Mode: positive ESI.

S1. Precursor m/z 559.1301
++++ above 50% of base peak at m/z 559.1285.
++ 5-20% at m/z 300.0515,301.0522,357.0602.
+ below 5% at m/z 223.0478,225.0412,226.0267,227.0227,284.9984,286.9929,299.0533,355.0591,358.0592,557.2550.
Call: Ion formula probably C26H25ClN6NaO3S+. A better scan would help confirm this. RT = 291 s.
Chance of each structure for C26H25ClN6O3S [M+Na]+: N#CCCN(C1CCCC1)S(=O)(=O)c1ccc(Nc2ncc3c(n2)-c2ccc(Cl)cc2NC(=O)C3)cc1 (0.08); [C-]#[N+]CCN(C1CCCC1)S(=O)(=O)c1ccc(Nc2ncc3c(n2)-c2ccc(Cl)cc2NC(=O)C3)cc1 (0.03); other (0.89)

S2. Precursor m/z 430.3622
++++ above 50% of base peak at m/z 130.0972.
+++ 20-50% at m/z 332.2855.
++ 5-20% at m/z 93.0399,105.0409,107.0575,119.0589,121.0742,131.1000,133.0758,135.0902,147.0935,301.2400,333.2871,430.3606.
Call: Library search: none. No formula scored well. Small ions: 133.0758 C8H9N2+, 130.0972 C5H12N3O+. RT = 298 s

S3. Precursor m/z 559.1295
++++ above 50% of base peak at m/z 559.1297 [C26H25ClN6NaO3S+ (precursor)].
++ 5-20% at m/z 301.0466,357.0591 [C22H13O3S+].
+ below 5% at m/z 223.0493,225.0284,225.0439,227.0220,284.9946,286.9960,299.0495,300.0524,356.0616 [C18H15ClN3OS+],358.0597,557.2499.
Call: Ion formula probably C26H25ClN6NaO3S+. A better scan would help confirm this. RT = 292 s.
Chance of each structure for C26H25ClN6O3S [M+Na]+: N#CCCN(C1CCCC1)S(=O)(=O)c1ccc(Nc2ncc3c(n2)-c2ccc(Cl)cc2NC(=O)C3)cc1 (0.08); [C-]#[N+]CCN(C1CCCC1)S(=O)(=O)c1ccc(Nc2ncc3c(n2)-c2ccc(Cl)cc2NC(=O)C3)cc1 (0.03); other (0.89)

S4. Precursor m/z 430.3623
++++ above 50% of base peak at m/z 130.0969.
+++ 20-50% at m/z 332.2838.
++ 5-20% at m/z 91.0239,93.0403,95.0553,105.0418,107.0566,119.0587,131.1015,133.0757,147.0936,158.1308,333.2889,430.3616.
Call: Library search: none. No formula scored well. Small ions: 133.0757 C8H9N2+, 130.0969 C5H12N3O+. RT = 301 s

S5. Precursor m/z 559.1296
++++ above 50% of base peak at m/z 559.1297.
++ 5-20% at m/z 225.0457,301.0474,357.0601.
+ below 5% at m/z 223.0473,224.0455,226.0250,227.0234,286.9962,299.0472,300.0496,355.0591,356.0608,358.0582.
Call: Ion formula probably C26H25ClN6NaO3S+. A better scan would help confirm this. RT = 296 s.
Chance of each structure for C26H25ClN6O3S [M+Na]+: N#CCCN(C1CCCC1)S(=O)(=O)c1ccc(Nc2ncc3c(n2)-c2ccc(Cl)cc2NC(=O)C3)cc1 (0.08); [C-]#[N+]CCN(C1CCCC1)S(=O)(=O)c1ccc(Nc2ncc3c(n2)-c2ccc(Cl)cc2NC(=O)C3)cc1 (0.03); other (0.89)

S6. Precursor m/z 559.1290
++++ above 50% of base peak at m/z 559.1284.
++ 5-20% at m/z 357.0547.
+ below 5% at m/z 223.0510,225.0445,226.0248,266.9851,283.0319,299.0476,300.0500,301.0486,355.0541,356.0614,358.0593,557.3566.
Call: Ion formula probably C26H25ClN6NaO3S+. A better scan would help confirm this. RT = 290 s.
Chance of each structure for C26H25ClN6O3S [M+Na]+: N#CCCN(C1CCCC1)S(=O)(=O)c1ccc(Nc2ncc3c(n2)-c2ccc(Cl)cc2NC(=O)C3)cc1 (0.08); [C-]#[N+]CCN(C1CCCC1)S(=O)(=O)c1ccc(Nc2ncc3c(n2)-c2ccc(Cl)cc2NC(=O)C3)cc1 (0.03); other (0.89)

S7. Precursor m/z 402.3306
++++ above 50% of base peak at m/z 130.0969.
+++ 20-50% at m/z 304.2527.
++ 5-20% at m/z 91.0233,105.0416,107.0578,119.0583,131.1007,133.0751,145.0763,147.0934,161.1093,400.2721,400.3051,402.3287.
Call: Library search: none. No formula scored well. Small ions: 145.0763 C9H9N2+, 130.0969 C5H12N3O+. RT = 264 s

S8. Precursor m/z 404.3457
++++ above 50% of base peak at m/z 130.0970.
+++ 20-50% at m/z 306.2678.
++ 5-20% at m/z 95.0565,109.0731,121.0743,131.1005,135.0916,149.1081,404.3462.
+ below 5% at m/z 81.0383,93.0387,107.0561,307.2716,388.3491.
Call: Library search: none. No formula scored well. Small ions: 135.0916 C8H11N2+, 130.0970 C5H12N3O+. RT = 277 s

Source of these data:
Study organism: Moorena bouillonii
Instrument: impact HD
Study design: Crude extracts of field-collected -cultured Moorena bouillonii and related Lyngbya cyanobacteria from many tropical sites were profiled by LC-MS/MS for molecular networking. Samples include QC and analysis blanks; sites include shrimp-associated and non-associated collections.
Latitude and longitude as deposited: 27.35 N, 33.91 E
Setting: Red Sea
Material: cyanobacterial biomass
Extract: dichloromethane-methanol (2:1)
Study: Moorena bouillonii extracts
Tags: Cyanobacterium, Moorena bouillonii
MassIVE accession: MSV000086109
